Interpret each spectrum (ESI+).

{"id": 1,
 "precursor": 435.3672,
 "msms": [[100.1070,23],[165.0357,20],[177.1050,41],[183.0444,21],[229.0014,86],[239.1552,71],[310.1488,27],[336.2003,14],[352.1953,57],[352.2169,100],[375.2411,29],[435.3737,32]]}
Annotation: Composition C24H51O6+; not identified further. A better scan would help confirm this. tR 2.5 min.

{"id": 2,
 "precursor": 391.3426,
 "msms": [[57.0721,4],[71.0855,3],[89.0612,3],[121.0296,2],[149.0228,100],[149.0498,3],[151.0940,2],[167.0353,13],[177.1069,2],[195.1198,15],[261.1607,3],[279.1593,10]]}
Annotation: Composition C22H47O5+; not identified further. A better scan would help confirm this. tR 2.5 min.

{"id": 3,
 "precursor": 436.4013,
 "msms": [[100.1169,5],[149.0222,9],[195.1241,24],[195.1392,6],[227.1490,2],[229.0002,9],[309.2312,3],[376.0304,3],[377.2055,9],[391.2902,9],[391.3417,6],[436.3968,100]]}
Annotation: Tentative composition C24H54NO5+. A better scan would help confirm this. tR 2.6 min.

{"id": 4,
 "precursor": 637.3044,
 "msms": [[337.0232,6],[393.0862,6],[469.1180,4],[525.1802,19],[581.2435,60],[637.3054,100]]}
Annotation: Tentative composition C33H51O8P2+. This ion alone may not settle the call. Confidence 0.74. tR 2.5 min.
Fragment ions: 637.3054 C33H51O8P2+ precursor | 581.2435 C29H43O8P2+ (C4H8 lost) | 525.1802 C25H35O8P2+ | 469.1180 C21H27O8P2+ | 393.0862 C15H23O8P2+

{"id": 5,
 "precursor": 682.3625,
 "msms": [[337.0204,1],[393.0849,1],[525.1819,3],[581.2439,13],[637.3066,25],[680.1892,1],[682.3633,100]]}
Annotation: Neutral losses: C2H7N to 637.3066. Tentative formulas, best first: C31H56NO15+ (score 0.30, explains 92%). tR 2.5 min.

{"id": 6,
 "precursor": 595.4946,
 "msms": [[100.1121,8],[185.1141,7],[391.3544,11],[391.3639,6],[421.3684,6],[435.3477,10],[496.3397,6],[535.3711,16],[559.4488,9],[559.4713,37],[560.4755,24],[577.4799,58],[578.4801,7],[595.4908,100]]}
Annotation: Tentative composition C36H67O6+. Confidence 0.77. tR 2.4 min.
Fragment ions: 595.4908 C36H67O6+ precursor | 577.4799 C36H65O5+ (H2O lost) | 559.4713 C36H63O4+ (2 H2O lost) | 435.3477 C27H47O4+ | 421.3684 C27H49O3+ | 391.3544 C26H47O2+

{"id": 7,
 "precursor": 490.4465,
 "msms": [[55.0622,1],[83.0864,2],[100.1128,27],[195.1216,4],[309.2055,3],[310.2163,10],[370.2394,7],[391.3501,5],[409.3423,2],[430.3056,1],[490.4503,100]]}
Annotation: Fragments with one fitting formula: 100.1128 C6H14N+, 83.0864 C6H11+. tR 2.6 min.

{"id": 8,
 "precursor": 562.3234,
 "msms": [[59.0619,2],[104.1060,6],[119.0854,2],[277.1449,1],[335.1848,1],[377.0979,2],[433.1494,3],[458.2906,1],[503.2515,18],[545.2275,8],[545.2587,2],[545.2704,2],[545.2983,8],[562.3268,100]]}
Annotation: Neutral losses: NH3 to 545.2983, C3H9N to 503.2515. Fragments with one fitting formula: 119.0854 C9H11+, 104.1060 C5H14NO+. tR 2.4 min.

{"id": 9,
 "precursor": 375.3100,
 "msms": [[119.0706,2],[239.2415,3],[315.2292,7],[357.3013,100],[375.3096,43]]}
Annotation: C21H43O5+; most likely C21H42O5 as [M+H]+. No structure assigned. A better scan would help confirm this. Confidence 0.87. tR 2.5 min.
Fragment ions: 375.3096 C21H43O5+ precursor | 357.3013 C21H41O4+ (H2O lost)

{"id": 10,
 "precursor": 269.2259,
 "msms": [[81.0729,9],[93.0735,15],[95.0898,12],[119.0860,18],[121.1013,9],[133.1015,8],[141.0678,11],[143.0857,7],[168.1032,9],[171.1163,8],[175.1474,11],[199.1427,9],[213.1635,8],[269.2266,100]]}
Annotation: Tentative composition C20H29+. tR 2.5 min.

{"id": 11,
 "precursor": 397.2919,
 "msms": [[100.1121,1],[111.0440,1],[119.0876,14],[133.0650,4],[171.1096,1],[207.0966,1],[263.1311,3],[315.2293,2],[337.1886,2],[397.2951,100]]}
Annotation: Composition C21H42NaO5+; not identified further. This ion alone may not settle the call. tR 2.5 min.

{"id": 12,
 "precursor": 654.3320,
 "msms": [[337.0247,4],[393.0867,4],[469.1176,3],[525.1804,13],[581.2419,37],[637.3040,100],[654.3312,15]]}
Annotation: Tentative composition C33H54NO8P2+. Confidence 0.51. tR 2.5 min.
Fragment ions: 654.3312 C33H54NO8P2+ precursor | 637.3040 C33H51O8P2+ (NH3 lost) | 581.2419 C29H43O8P2+ (C4H11N lost) | 525.1804 C25H35O8P2+ | 393.0867 C15H23O8P2+
Chance of each structure for C33H50O8P2 [M+NH4]+: CC(C)(C)c1ccc(OP2(=O)OCC3(CO2)COP(=O)(Oc2ccc(C(C)(C)C)cc2C(C)(C)C)OC3)c(C(C)(C)C)c1, p=38% | not listed, p=62%

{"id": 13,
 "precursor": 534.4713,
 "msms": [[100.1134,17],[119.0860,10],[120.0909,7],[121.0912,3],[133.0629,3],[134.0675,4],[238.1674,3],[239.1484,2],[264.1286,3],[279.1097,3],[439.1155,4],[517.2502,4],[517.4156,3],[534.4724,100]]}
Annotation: Fragments with one fitting formula: 119.0860 C9H11+, 100.1134 C6H14N+. tR 2.5 min.

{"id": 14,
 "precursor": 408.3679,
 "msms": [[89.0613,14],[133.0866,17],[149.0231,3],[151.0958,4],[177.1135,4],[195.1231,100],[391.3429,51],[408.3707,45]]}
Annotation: [M+NH4]+ of C22H46O5; a weak lead is 2-[2-[2-(2-tetradecoxyethoxy)ethoxy]ethoxy]ethanol, CCCCCCCCCCCCCCOCCOCCOCCOCCO or something close to it. Class: Organooxygen compounds. Confidence 0.51. tR 2.6 min.
Fragment ions: 408.3707 C22H50NO5+ precursor | 391.3429 C22H47O5+ (NH3 lost) | 195.1231 C8H19O5+
Chance of each structure for C22H46O5 [M+NH4]+: 2-[2-[2-(2-tetradecoxyethoxy)ethoxy]ethoxy]ethanol, CCCCCCCCCCCCCCOCCOCCOCCOCCO, p=51% | not listed, p=49%

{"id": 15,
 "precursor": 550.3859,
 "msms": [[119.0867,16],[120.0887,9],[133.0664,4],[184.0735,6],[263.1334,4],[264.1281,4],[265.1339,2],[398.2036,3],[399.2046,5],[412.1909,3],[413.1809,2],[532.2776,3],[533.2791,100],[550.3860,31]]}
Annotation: Composition C28H57NO7P+; not identified further. Much of the strong signal is not assigned to this ion. tR 2.6 min.

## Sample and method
Organism or sample type: Homo sapiens
Study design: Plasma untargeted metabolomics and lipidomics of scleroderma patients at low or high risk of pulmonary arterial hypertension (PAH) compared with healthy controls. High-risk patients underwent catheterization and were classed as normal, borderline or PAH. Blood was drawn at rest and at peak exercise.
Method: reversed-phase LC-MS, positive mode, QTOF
Treatment: peak exercise
Material: plasma
Clinical group: scleroderma with PAH
Dataset: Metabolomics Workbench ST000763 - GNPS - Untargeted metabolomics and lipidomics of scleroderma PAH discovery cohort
